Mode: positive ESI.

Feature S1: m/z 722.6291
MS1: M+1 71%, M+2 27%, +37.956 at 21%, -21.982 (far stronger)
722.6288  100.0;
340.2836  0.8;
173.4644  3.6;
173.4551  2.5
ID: Ion formula C42H85NNaO6+; adduct and structure open. Another ion of the same compound would help confirm this. tR 569 s. CE 35.

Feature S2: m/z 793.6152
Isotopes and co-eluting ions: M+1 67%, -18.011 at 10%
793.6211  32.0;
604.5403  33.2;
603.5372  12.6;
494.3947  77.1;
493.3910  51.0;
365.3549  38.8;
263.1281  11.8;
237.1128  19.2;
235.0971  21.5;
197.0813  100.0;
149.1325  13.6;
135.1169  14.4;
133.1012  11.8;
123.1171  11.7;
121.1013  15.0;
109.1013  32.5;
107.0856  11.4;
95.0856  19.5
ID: Small ions: 149.1325 C11H17+, 135.1169 C10H15+, 123.1171 C9H15+, 121.1013 C9H13+, 109.1013 C8H13+, 107.0856 C8H11+, 95.0856 C7H11+. tR 569 s. CE 35.

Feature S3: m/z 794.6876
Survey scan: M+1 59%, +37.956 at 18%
605.5422  16.2;
495.3969  30.2;
494.3962  28.8 C30H54O5+•;
430.1815  11.4;
366.3580  25.0;
365.3549  48.2;
263.1288  11.4 C15H19O4+;
237.1127  12.4 C13H17O4+;
198.0847  16.7;
197.0814  100.0 C10H13O4+;
163.1488  13.4 C12H19+;
149.1325  17.5 C11H17+;
135.1172  17.1 C10H15+;
133.1013  12.3;
121.1013  22.8 C9H13+;
109.1013  30.3 C8H13+;
95.0856  20.3 C7H11+;
93.0700  13.7 C7H9+
ID: Tentative composition C48H92NO7+. tR 570 s. CE 35.

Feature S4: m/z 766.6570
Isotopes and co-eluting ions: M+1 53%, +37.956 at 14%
577.5201  61.9 C37H69O4+;
493.3903  100.0 C30H53O5+;
467.3746  71.4 C28H51O5+;
450.7273  2.0;
349.3274  1.9;
325.0514  2.0;
265.2529  4.5 C18H33O+;
239.2375  2.6;
173.1172  4.1 C9H17O3+;
155.1068  3.3;
135.1168  3.5;
123.1173  2.1;
121.1013  4.8 C9H13+;
119.0855  2.0;
109.1012  20.8 C8H13+;
107.0855  2.1;
97.1013  2.2;
95.0855  7.0 C7H11+
ID: Tentative composition C46H88NO7+. tR 570 s. CE 35.

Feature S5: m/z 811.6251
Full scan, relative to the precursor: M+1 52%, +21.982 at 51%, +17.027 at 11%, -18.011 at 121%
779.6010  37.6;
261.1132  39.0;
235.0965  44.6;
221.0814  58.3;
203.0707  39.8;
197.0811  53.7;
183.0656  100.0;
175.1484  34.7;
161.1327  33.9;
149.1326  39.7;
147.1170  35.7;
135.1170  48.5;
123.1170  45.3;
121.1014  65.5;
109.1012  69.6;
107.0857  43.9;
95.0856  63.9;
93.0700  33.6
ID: Small ions: 161.1327 C12H17+, 149.1326 C11H17+, 147.1170 C11H15+, 135.1170 C10H15+, 123.1170 C9H15+, 121.1014 C9H13+, 109.1012 C8H13+, 107.0857 C8H11+, 95.0856 C7H11+, 93.0700 C7H9+. tR 570 s. CE 35.

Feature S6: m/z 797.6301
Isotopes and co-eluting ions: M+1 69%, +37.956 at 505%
797.6301  100.0 precursor;
515.3699  9.4 C30H52NaO5+;
461.4543  5.7;
440.9067  6.6;
351.3023  43.8;
195.0994  5.9 C9H16NaO3+;
169.1834  4.4;
133.0862  4.2;
95.0856  4.7 C7H11+
ID: Tentative composition C48H86NaO7+. tR 571 s. CE 35.

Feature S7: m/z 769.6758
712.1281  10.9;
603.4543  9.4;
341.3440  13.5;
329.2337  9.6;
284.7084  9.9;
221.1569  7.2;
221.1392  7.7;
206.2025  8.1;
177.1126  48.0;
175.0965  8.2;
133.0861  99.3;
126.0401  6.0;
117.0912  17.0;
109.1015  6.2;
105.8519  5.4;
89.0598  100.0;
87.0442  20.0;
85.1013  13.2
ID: Small ions: 117.0912 C6H13O2+, 109.1015 C8H13+, 89.0598 C4H9O2+, 87.0442 C4H7O2+, 85.1013 C6H13+. Often a marker: 89.0598 (polyethylene glycol unit); isomers are possible. The spectrum may be mixed. tR 571 s. CE 35.

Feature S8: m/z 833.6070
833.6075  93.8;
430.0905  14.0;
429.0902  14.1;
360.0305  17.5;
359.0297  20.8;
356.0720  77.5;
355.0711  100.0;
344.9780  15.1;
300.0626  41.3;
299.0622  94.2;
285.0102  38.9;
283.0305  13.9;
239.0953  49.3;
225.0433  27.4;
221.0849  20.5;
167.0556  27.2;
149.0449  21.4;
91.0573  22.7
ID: Reads as siloxane background ion. The spectrum may be mixed. tR 571 s. CE 35.

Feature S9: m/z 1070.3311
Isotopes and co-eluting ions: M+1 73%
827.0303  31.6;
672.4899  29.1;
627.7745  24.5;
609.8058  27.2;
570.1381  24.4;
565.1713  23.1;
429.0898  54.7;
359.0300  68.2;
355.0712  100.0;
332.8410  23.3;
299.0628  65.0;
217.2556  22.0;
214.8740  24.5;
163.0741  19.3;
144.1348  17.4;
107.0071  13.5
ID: Reads as siloxane background ion. A better scan would help confirm this. tR 571 s. CE 35.

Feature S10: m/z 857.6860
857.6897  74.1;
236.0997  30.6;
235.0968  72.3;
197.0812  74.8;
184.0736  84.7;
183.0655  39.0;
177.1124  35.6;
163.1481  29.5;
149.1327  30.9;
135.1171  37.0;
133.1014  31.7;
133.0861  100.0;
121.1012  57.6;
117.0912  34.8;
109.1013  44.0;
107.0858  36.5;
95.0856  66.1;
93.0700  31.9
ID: Small ions: 163.1481 C12H19+, 149.1327 C11H17+, 135.1171 C10H15+, 121.1012 C9H13+, 117.0912 C6H13O2+, 109.1013 C8H13+, 107.0858 C8H11+, 95.0856 C7H11+, 93.0700 C7H9+. The spectrum may be mixed. tR 571 s. CE 35.

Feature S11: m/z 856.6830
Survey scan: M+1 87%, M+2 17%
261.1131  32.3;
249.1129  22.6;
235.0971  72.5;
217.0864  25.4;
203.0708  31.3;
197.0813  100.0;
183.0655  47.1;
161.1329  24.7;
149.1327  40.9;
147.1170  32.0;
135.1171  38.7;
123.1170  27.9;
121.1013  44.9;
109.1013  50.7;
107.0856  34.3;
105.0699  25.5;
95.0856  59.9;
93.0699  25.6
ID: Small ions: 161.1329 C12H17+, 149.1327 C11H17+, 147.1170 C11H15+, 135.1171 C10H15+, 123.1170 C9H15+, 121.1013 C9H13+, 109.1013 C8H13+, 107.0856 C8H11+, 105.0699 C8H9+, 95.0856 C7H11+, 93.0699 C7H9+. tR 571 s. CE 35.

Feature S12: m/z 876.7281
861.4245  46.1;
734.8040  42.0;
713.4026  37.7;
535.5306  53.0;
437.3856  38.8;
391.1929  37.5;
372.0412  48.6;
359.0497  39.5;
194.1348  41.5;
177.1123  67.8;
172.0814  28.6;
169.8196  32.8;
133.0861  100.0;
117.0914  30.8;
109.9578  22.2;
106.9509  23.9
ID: Ion formula C53H98NO8+; adduct and structure open. A better scan would help confirm this. tR 572 s. CE 35.

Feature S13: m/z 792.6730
603.5363  39.3 C39H71O4+;
519.4057  3.7;
493.3906  100.0 C30H53O5+;
364.3332  2.7;
341.3420  2.3;
265.2532  4.5 C18H33O+;
177.1122  6.5;
173.1174  4.4 C9H17O3+;
155.1067  3.1;
135.1171  3.4;
133.0860  15.1;
121.1014  3.1;
117.0911  2.2;
109.1012  11.1 C8H13+;
97.1012  3.4;
95.0857  3.7;
89.0597  15.9;
87.0441  4.6 C4H7O2+
ID: Ion C48H90NO7+, likely [M+NH4]+ of C48H86O7; structure open. Likely class: Glycerolipids. The spectrum may be mixed. tR 572 s. CE 35.

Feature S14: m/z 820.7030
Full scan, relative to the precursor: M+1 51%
803.5786  38.3;
635.3854  22.5;
473.2162  25.2;
396.2260  18.2;
364.2276  19.6 C24H30NO2+;
252.9848  20.7;
221.1378  22.8;
177.1124  38.9;
172.9414  16.9;
145.0421  16.3;
133.0859  100.0;
95.0856  17.6 C7H11+;
89.0596  53.6
ID: Tentative composition C50H94NO7+. tR 572 s. CE 35.

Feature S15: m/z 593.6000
593.5978  29.3 precursor;
352.2108  4.5;
327.3381  25.0 C20H43N2O+;
310.3111  100.0 C20H40NO+;
309.3270  22.4 C20H41N2+;
307.1392  4.6;
265.1646  5.5;
221.1392  10.1;
199.1261  6.3;
197.2355  5.2;
177.1124  17.6;
155.0991  5.1;
133.0861  45.9;
117.0911  7.3 C6H13O2+;
89.0598  88.2;
87.0442  12.6 C4H7O2+;
85.1013  10.4 C6H13+;
80.0546  4.8
ID: Tentatively CCCCCCCCCCCCCCCCCC(=O)NCCNC(=O)CCCCCCCCCCCCCCCCC or a related isomer (C38H76N2O2, [M+H]+). Likely class: Fatty Acyls. The spectrum may be mixed. tR 573 s. CE 35.
Possible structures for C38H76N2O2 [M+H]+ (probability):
- CCCCCCCCCCCCCCCCCC(=O)NCCNC(=O)CCCCCCCCCCCCCCCCC (0.63)
- other (0.37)

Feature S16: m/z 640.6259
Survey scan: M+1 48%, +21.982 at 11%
640.6251  32.1 precursor;
622.6148  100.0 C40H80NO3+ (loss of H2O);
604.6045  12.3 C40H78NO2+ (loss of 2 H2O);
340.3585  10.4 C22H46NO+;
318.3010  9.4 C18H40NO3+;
311.3141  3.8;
310.3114  2.1;
300.2903  23.3 C18H38NO2+;
282.2798  30.4 C18H36NO+;
270.2799  2.9;
265.2529  5.4 C18H33O+;
264.2692  22.3 C18H34N+;
252.2692  2.1;
97.1013  2.9;
95.0856  3.1;
89.0598  4.2;
83.0856  2.2;
81.0698  2.5
ID: Likely the lipid Cer 40:0;O3 (C40H81NO4, [M+H]+). tR 575 s. CE 35.

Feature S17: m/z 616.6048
616.6038  36.0 precursor;
599.4686  5.8;
598.5942  10.8 C41H76NO+ (loss of H2O);
268.2641  11.3 C17H34NO+;
264.2691  82.6 C18H34N+;
252.2685  7.3 C17H34N+;
250.2533  100.0 C17H32N+;
238.2537  8.8 C16H32N+;
178.1156  6.8;
177.1124  22.9;
134.0893  12.7;
133.0860  51.3;
117.0910  7.1 C6H13O2+;
90.0631  6.6;
89.0597  79.9;
87.0440  12.5 C4H7O2+;
85.1012  11.6 C6H13+;
82.0650  5.9 C5H8N+
ID: Tentatively the lipid Cer 41:2;O2 (C41H79NO3, [M+H-H2O]+). A better scan would help confirm this. The spectrum may be mixed. tR 575 s. CE 35.

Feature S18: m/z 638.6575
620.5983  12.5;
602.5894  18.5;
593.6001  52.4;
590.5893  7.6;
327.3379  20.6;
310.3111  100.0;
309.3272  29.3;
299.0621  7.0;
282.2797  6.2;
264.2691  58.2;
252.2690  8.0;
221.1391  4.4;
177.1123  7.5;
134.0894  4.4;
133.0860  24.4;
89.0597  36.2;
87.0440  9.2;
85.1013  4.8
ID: Mass differences fit C2H7N to 593.6001. Small ions: 89.0597 C4H9O2+, 87.0440 C4H7O2+. Often a marker: 89.0597 (polyethylene glycol unit); isomers are possible. The spectrum may be mixed. tR 576 s. CE 35.

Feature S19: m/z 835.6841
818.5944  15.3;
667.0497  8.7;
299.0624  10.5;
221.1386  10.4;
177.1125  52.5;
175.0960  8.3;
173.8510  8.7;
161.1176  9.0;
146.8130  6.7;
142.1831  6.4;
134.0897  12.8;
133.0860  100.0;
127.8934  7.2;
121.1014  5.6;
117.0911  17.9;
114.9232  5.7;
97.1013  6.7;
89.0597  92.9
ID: Small ions: 161.1176 C8H17O3+, 121.1014 C9H13+, 117.0911 C6H13O2+, 97.1013 C7H13+, 89.0597 C4H9O2+. Often a marker: 89.0597 (polyethylene glycol unit); isomers are possible. tR 577 s. CE 35.

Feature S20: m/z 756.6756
711.6284  26.2;
693.6199  57.9;
664.5769  58.3;
579.5349  38.7 C37H71O4+;
483.4052  32.2 C29H55O5+;
455.3755  36.2;
394.4231  21.3;
341.3068  30.2 C24H39N+•;
337.9236  18.4;
222.0745  19.0;
221.1390  20.7;
177.1122  42.4;
165.0914  34.4 C10H13O2+;
133.0861  88.7;
117.0912  19.6 C6H13O2+;
89.0598  100.0;
87.0441  38.0 C4H7O2+;
85.1012  20.5 C6H13+
ID: Ion formula C45H90NO7+; adduct and structure open. Likely class: Glycerolipids. A better scan would help confirm this. The spectrum may be mixed. tR 577 s. CE 35.

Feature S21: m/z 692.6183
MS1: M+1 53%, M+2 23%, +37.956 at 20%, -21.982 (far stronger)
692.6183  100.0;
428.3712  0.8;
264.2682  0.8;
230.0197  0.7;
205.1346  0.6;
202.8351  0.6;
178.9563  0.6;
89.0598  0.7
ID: Ion formula C41H83NNaO5+; adduct and structure open. Another ion of the same compound would help confirm this. tR 578 s. CE 35.

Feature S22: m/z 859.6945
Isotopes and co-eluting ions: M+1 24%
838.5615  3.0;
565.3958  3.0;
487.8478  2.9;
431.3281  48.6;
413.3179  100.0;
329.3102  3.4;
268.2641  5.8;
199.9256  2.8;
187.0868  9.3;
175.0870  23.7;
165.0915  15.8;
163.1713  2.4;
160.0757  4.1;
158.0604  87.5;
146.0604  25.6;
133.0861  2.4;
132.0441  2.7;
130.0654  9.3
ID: Small ions: 165.0915 C10H13O2+, 130.0654 C9H8N+. tR 578 s. CE 35.

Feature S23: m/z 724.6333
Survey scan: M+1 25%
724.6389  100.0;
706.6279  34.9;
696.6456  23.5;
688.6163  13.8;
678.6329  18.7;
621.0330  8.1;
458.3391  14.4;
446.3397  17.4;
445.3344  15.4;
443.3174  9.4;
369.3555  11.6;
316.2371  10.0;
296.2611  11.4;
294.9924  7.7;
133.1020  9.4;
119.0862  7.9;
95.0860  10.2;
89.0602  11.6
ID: Tentative composition C48H83O4+. The selected precursor is its M+1 isotope peak. tR 579 s. CE 35.

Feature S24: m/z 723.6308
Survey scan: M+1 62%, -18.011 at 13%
723.6311  100.0 precursor;
705.6203  31.2 C48H81O3+ (loss of H2O);
695.6365  19.7 C47H83O3+ (loss of CO);
687.6102  5.7 C48H79O2+ (loss of 2 H2O);
677.6248  14.7 C47H81O2+ (loss of CH2O2);
457.3335  22.4 C29H45O4+;
445.3337  19.8;
439.3230  18.0;
427.3231  11.5;
411.3280  11.0;
409.3126  6.3;
287.2390  5.7;
215.1078  5.2 C14H15O2+;
203.1074  5.3 C13H15O2+;
201.1281  5.6 C14H17O+;
159.1175  5.0 C12H15+;
97.1015  5.5 C7H13+;
83.0859  7.4 C6H11+
ID: Tentative composition C48H83O4+. A better scan would help confirm this. tR 579 s. CE 35.

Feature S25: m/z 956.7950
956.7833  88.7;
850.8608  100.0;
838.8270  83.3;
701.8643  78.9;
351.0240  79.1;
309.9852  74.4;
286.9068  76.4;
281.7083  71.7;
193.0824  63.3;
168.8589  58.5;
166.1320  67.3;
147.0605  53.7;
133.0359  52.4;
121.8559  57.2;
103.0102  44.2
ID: Tentative composition C59H106NO8+. A better scan would help confirm this. Some main peaks are unassigned, so the spectrum may be mixed. tR 579 s. CE 35.

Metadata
Source: Homo sapiens
Acquired on: Obitrap ID-X Tribrid
Decomposition stage: Skeletonised
Method: reversed-phase C18, positive ESI, lipidomics
Material: tibial bone
Time: 219 days post-mortem
Clinical group: deceased body donor
Title: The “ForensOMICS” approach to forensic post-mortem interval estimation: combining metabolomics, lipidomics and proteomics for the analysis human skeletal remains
